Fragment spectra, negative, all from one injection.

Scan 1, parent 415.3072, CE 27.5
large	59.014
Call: C23H43O6-; most likely C23H44O6 as [M-H]-. No structure assigned.
Annotated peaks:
m/z 59.014 C2H3O2-

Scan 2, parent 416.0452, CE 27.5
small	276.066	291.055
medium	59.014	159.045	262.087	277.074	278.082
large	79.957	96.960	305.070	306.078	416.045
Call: Small ions: 59.014 C2H3O2-. Candidate ion formulas, none certain: C19H14NO8S- (90% of fragment height).

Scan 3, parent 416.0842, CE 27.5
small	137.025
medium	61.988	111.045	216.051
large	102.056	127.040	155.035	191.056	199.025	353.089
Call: Candidate ion formulas, none certain: C16H18NO12- (96% of fragment height); C17H22NO7S2- (96% of fragment height). The first would be C16H19NO12 as [M-H]-. If C16H18NO12-: peaks explained: 216.051 C8H10NO6-, 199.025 C8H7O6-, 191.056 C7H11O6-, 155.035 C7H7O4-, 127.040 C6H7O3-, 111.045 C6H7O2-, 102.056 C4H8NO2-.

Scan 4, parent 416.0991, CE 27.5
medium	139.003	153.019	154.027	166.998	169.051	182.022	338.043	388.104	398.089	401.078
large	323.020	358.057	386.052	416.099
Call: Ion formula probably C20H18NO9-.
Annotated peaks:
m/z 153.019 C7H5O4-
m/z 154.027 C7H6O4-•
m/z 169.051 C8H9O4-
m/z 182.022 C8H6O5-•
m/z 338.043 C18H10O7-•
m/z 358.057 C17H12NO8- (C3H6O lost)
m/z 386.052 C18H12NO9- (C2H6 lost)
m/z 388.104 C19H18NO8- (CO lost)
m/z 398.089 C20H16NO8- (H2O lost)
m/z 416.099 precursor

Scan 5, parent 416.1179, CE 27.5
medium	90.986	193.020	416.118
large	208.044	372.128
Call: Losses from the precursor: CO2 to 372.128. Candidate ion formulas, none certain: C21H22NO6S- (96% of fragment height). The first would be C21H23NO6S as [M-H]-. If C21H22NO6S-: main product ions: 372.128 C20H22NO4S-, 208.044 C10H10NO2S-, 90.986 C2H3O2S-.

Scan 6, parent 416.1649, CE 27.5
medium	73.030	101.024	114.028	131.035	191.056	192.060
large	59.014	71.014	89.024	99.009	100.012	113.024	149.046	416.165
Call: Small ions: 113.024 C5H5O3-, 101.024 C4H5O3-, 99.009 C4H3O3-, 89.024 C3H5O3-, 73.030 C3H5O2-, 71.014 C3H3O2-, 59.014 C2H3O2-. Possible markers: 113.024 (hexuronic acid or hexose fragment), 89.024 (lactate).

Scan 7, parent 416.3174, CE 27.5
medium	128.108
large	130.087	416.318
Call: Tentatively the lipid FA 20:4 amide of norleucine (C26H43NO3, [M-H]-).
Annotated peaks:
m/z 128.108 C7H14NO-
m/z 130.087 C6H12NO2-
m/z 416.318 precursor

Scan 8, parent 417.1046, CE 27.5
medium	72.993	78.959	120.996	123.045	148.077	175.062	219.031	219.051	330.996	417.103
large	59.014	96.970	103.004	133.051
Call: Small ions: 123.045 C7H7O2-, 103.004 C3H3O4-, 72.993 C2HO3-, 59.014 C2H3O2-.

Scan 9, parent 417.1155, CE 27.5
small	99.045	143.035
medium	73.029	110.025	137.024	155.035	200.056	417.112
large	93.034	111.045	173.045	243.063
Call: Candidate ion formulas, none certain: C16H21N2O11- (92% of fragment height); C17H25N2O6S2- (94% of fragment height). The first would be C16H22N2O11 as [M-H]-. If C16H21N2O11-: assigned ions: 243.063 C9H11N2O6-, 200.056 C8H10NO5-, 173.045 C7H9O5-, 155.035 C7H7O4-, 137.024 C7H5O3-, 111.045 C6H7O2-, 110.025 C5H4NO2-, 93.034 C6H5O-, 73.029 C3H5O2-.

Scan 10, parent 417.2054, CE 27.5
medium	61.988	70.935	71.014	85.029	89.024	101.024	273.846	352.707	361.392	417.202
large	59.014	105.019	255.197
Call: Small ions: 105.019 C3H5O4-, 101.024 C4H5O3-, 89.024 C3H5O3-, 85.029 C4H5O2-, 71.014 C3H3O2-, 59.014 C2H3O2-. Candidate ion formulas, none certain: C19H33N2O6S- (79% of fragment height); C27H29O4- (72% of fragment height).

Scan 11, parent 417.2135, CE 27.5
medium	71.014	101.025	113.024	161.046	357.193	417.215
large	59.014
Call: Losses from the precursor: C2H4O2 to 357.193. Candidate ion formulas, none certain: C20H33O9- (90% of fragment height); C21H29N4O5- (93% of fragment height). If C20H33O9-: main product ions: 357.193 C18H29O7-, 161.046 C6H9O5-, 113.024 C5H5O3-, 101.025 C4H5O3-, 71.014 C3H3O2-, 59.014 C2H3O2-.

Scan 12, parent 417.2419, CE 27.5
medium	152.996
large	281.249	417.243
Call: Tentatively CPA(18:1(9Z)/0:0), CCCCCCCCC=CCCCCCCCC(=O)OCC1COP(=O)(O)O1 or a related isomer (C21H39O6P, [M-H]-). Class: Glycerophospholipids.
Annotated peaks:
m/z 152.996 C3H6O5P-
m/z 281.249 C18H33O2- (C3H5O4P lost)
m/z 417.243 precursor
Structure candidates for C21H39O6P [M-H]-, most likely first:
CPA(18:1(9Z)/0:0), CCCCCCCCC=CCCCCCCCC(=O)OCC1COP(=O)(O)O1 (0.66)
something else (0.34)

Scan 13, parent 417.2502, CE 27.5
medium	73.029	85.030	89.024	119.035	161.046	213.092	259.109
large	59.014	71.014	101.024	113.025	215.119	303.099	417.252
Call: C21H37O8-; most likely C21H38O8 as [M-H]-. No structure assigned. Class: Prenol lipids.
Annotated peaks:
m/z 59.014 C2H3O2-
m/z 71.014 C3H3O2-
m/z 73.029 C3H5O2-
m/z 85.030 C4H5O2-
m/z 89.024 C3H5O3-
m/z 101.024 C4H5O3-
m/z 113.025 C5H5O3-
m/z 119.035 C4H7O4-
m/z 161.046 C6H9O5-
m/z 213.092 C14H13O2-
m/z 417.252 precursor

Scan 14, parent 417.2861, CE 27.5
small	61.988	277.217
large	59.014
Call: C22H41O7-; most likely C22H42O7 as [M-H]-. No structure assigned.
Annotated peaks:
m/z 59.014 C2H3O2-

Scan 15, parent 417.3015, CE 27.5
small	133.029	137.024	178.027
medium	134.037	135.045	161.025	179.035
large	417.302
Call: [M-H]- of C26H42O4; probably heptadecyl 3-(3,4-dihydroxyphenyl)prop-2-enoate, CCCCCCCCCCCCCCCCCOC(=O)C=Cc1ccc(O)c(O)c1 or a near isomer. Class: Cinnamic acids and derivatives.
Annotated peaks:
m/z 133.029 C8H5O2-
m/z 134.037 C8H6O2-•
m/z 135.045 C8H7O2-
m/z 137.024 C7H5O3-
m/z 161.025 C9H5O3-
m/z 178.027 C9H6O4-•
m/z 179.035 C9H7O4-
m/z 417.302 precursor
Structure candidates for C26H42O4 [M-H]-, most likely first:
heptadecyl 3-(3,4-dihydroxyphenyl)prop-2-enoate, CCCCCCCCCCCCCCCCCOC(=O)C=Cc1ccc(O)c(O)c1 (0.72)
something else (0.28)

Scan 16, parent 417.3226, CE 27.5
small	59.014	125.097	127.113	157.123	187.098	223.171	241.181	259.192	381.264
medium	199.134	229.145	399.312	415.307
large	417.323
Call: Ion formula probably C23H45O6-.
Annotated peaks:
m/z 59.014 C2H3O2-
m/z 125.097 C8H13O-
m/z 127.113 C8H15O-
m/z 157.123 C9H17O2-
m/z 187.098 C9H15O4-
m/z 199.134 C11H19O3-
m/z 223.171 C14H23O2- (C9H22O4 lost)
m/z 229.145 C12H21O4- (C11H24O2 lost)
m/z 241.181 C14H25O3- (C9H20O3 lost)
m/z 259.192 C14H27O4- (C9H18O2 lost)
m/z 399.312 C23H43O5- (H2O lost)
m/z 417.323 precursor

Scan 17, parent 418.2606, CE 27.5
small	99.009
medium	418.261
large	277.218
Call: Ion formula probably C24H36NO5-.
Annotated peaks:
m/z 277.218 C18H29O2- (C6H7NO3 lost)
m/z 418.261 precursor

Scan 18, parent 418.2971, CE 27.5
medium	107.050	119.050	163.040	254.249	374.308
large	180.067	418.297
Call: [M-H]- of C25H41NO4; probably Tyr-C16:0, CCCCCCCCCCCCCCCC(=O)NC(Cc1ccc(O)cc1)C(=O)O or a near isomer. Class: Carboxylic acids and derivatives.
Annotated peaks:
m/z 107.050 C7H7O-
m/z 119.050 C8H7O-
m/z 163.040 C9H7O3-
m/z 180.067 C9H10NO3-
m/z 254.249 C16H32NO- (C9H8O3 lost)
m/z 374.308 C24H40NO2- (CO2 lost)
m/z 418.297 precursor
Structure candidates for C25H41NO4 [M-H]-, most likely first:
Tyr-C16:0, CCCCCCCCCCCCCCCC(=O)NC(Cc1ccc(O)cc1)C(=O)O (0.81)
something else (0.19)

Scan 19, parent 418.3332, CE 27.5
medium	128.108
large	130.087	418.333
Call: C26H44NO3-; most likely C26H45NO3 as [M-H]-. No structure assigned.
Annotated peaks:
m/z 128.108 C7H14NO-
m/z 130.087 C6H12NO2-
m/z 418.333 precursor

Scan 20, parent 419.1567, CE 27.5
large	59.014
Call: Ion formula probably C18H27O11-.
Annotated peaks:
m/z 59.014 C2H3O2-

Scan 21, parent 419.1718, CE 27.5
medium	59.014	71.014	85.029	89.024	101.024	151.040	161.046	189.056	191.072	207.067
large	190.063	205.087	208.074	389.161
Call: Tentatively COc1cc(CC2COC(c3cc(OC)c(O)c(OC)c3)C2CO)cc(OC)c1O or a related isomer (C22H28O8, [M-H]-).
Annotated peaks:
m/z 59.014 C2H3O2-
m/z 71.014 C3H3O2-
m/z 85.029 C4H5O2-
m/z 89.024 C3H5O3-
m/z 101.024 C4H5O3-
m/z 151.040 C8H7O3-
m/z 161.046 C6H9O5-
m/z 189.056 C11H9O3-
m/z 190.063 C11H10O3-•
m/z 191.072 C11H11O3-
m/z 205.087 C12H13O3-
m/z 207.067 C11H11O4-
m/z 208.074 C11H12O4-•
m/z 389.161 C21H25O7- (CH2O lost)
Structure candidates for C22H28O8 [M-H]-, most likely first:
COc1cc(CC2COC(c3cc(OC)c(O)c(OC)c3)C2CO)cc(OC)c1O (0.43)
something else (0.57)

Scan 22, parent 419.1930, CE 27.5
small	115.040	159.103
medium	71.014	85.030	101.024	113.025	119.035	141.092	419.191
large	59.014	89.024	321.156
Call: C19H31O10-; most likely C19H32O10 as [M-H]-. No structure assigned.
Annotated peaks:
m/z 59.014 C2H3O2-
m/z 71.014 C3H3O2-
m/z 85.030 C4H5O2-
m/z 89.024 C3H5O3-
m/z 101.024 C4H5O3-
m/z 113.025 C5H5O3-
m/z 115.040 C5H7O3-
m/z 119.035 C4H7O4-
m/z 141.092 C8H13O2-
m/z 321.156 C14H25O8- (C5H6O2 lost)
m/z 419.191 precursor

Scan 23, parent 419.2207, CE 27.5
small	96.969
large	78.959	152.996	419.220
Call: Tentatively the lipid LPA 17:2 (C20H37O7P, [M-H]-).
Annotated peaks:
m/z 78.959 O3P-
m/z 152.996 C3H6O5P-
m/z 419.220 precursor

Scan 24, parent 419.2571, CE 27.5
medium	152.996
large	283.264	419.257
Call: Tentatively CPA(18:0/0:0), CCCCCCCCCCCCCCCCCC(=O)OCC1COP(=O)(O)O1 or a related isomer (C21H41O6P, [M-H]-). Class: Glycerophospholipids.
Annotated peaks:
m/z 152.996 C3H6O5P-
m/z 283.264 C18H35O2- (C3H5O4P lost)
m/z 419.257 precursor
Structure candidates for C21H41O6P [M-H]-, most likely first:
CPA(18:0/0:0), CCCCCCCCCCCCCCCCCC(=O)OCC1COP(=O)(O)O1 (0.59)
something else (0.41)

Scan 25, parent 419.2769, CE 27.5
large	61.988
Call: Candidate ion formulas, none certain: C20H39N2O7- (93% of fragment height).

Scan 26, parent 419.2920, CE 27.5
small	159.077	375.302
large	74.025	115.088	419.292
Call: Ion formula probably C24H39N2O4-.
Annotated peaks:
m/z 74.025 C2H4NO2-
m/z 115.088 C5H11N2O-
m/z 159.077 C6H11N2O3-
m/z 375.302 C23H39N2O2- (CO2 lost)
m/z 419.292 precursor
Structure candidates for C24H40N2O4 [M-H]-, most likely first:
COC1C(CC(=O)NC(C(N)=O)C(C)C)CCC2(CO2)C1C1(C)CC1CC=C(C)C (0.12)
something else (0.88)

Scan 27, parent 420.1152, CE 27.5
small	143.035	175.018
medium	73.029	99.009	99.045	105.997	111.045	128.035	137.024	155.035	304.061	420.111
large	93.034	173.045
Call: Small ions: 155.035 C7H7O4-, 128.035 C5H6NO3-, 111.045 C6H7O2-, 99.045 C5H7O2-, 99.009 C4H3O3-, 93.034 C6H5O-, 73.029 C3H5O2-. Possible markers: 93.034 (phenolate).

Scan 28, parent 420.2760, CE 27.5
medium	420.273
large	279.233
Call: Ion formula probably C24H38NO5-.
Annotated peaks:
m/z 279.233 C18H31O2- (C6H7NO3 lost)
m/z 420.273 precursor

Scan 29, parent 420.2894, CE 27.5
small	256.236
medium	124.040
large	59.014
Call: Small ions: 59.014 C2H3O2-. Candidate ion formulas, none certain: C20H42N3O4S- (83% of fragment height); C28H38NO2- (67% of fragment height).

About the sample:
Organism listed for the study: Coptis chinensis
MS platform: Q Exactive
Data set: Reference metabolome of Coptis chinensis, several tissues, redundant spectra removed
